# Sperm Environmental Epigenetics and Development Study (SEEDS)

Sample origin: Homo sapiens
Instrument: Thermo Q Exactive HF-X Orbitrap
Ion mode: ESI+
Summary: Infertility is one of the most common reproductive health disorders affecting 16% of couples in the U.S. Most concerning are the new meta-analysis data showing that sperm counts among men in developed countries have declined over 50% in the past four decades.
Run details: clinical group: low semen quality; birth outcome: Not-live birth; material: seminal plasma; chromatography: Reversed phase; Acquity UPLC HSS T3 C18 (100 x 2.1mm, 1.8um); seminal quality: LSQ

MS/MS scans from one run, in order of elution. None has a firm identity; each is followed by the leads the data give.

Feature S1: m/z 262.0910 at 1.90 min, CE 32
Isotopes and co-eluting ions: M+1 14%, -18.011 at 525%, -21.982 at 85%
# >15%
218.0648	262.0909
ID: Likely Dihydrobiopterin, CC(O)C(O)C1=Nc2c([nH]c(N)nc2=O)NC1 (C9H13N5O3, [M+Na]+). Class: Pteridines and derivatives. Another ion of the same compound would help confirm this. (p = 0.83).
Peak assignments: 218.0648 C7H9N5NaO2+ (C2H4O lost); 262.0909 precursor

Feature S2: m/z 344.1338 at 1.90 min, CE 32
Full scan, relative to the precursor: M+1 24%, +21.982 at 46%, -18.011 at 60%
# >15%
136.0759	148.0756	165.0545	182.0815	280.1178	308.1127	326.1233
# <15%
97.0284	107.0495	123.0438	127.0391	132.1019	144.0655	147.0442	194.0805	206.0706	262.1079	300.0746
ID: [M+H]+ of C15H21NO8; probably N-Fructosyl tyrosine, O=C(O)C(Cc1ccc(O)cc1)NCC1(O)OC(CO)C(O)C1O or a near isomer. (p = 0.82).
Ranked candidates for C15H21NO8 [M+H]+: 0.18 N-(1-deoxy-fructopyranos-1-yl)-tyrosine betaine, O=C(O)C(Cc1ccc(O)cc1)NCC1(O)OCC(O)C(O)C1O; 0.17 N-Fructosyl tyrosine, O=C(O)C(Cc1ccc(O)cc1)NCC1(O)OC(CO)C(O)C1O; 0.03 O=C(O)C(Cc1ccc(O)cc1)NCC(=O)C(O)C(O)C(O)CO; 0.62 other
Peak assignments: 97.0284 C5H5O2+; 107.0495 C7H7O+; 123.0438 C7H7O2+; 127.0391 C6H7O3+; 132.1019 C6H14NO2+; 136.0759 C8H10NO+; 144.0655 C6H10NO3+; 147.0442 C9H7O2+ (C6H15NO6 lost); 148.0756 C9H10NO+ (C6H12O7 lost); 165.0545 C9H9O3+ (C6H13NO5 lost); 182.0815 C9H12NO3+ (C6H10O5 lost); 194.0805 C10H12NO3+ (C5H10O5 lost); 262.1079 C14H16NO4+ (CH6O4 lost); 280.1178 C14H18NO5+ (CH2O2 + H2O lost); 308.1127 C15H18NO6+ (2 H2O lost); 326.1233 C15H20NO7+ (H2O lost)

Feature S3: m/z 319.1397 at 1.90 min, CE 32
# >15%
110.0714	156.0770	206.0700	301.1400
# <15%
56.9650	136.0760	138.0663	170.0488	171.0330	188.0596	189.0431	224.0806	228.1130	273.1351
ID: [M+H]+ of C15H18N4O4; a weak lead is YH dipeptide, NC(Cc1ccc(O)cc1)C(=O)NC(Cc1cnc[nH]1)C(=O)O or something close to it. Class: Carboxylic acids and derivatives. (p = 0.50).
Ranked candidates for C15H18N4O4 [M+H]+: 0.13 histidyltyrosine, NC(Cc1cnc[nH]1)C(=O)NC(Cc1ccc(O)cc1)C(=O)O; 0.13 YH dipeptide, NC(Cc1ccc(O)cc1)C(=O)NC(Cc1cnc[nH]1)C(=O)O; 0.74 other
Peak assignments: 110.0714 C5H8N3+; 136.0760 C8H10NO+ (C7H9N3O3 lost); 138.0663 C6H8N3O+ (C9H11NO3 lost); 156.0770 C6H10N3O2+ (C9H9NO2 lost); 273.1351 C14H17N4O2+ (CH2O2 lost)
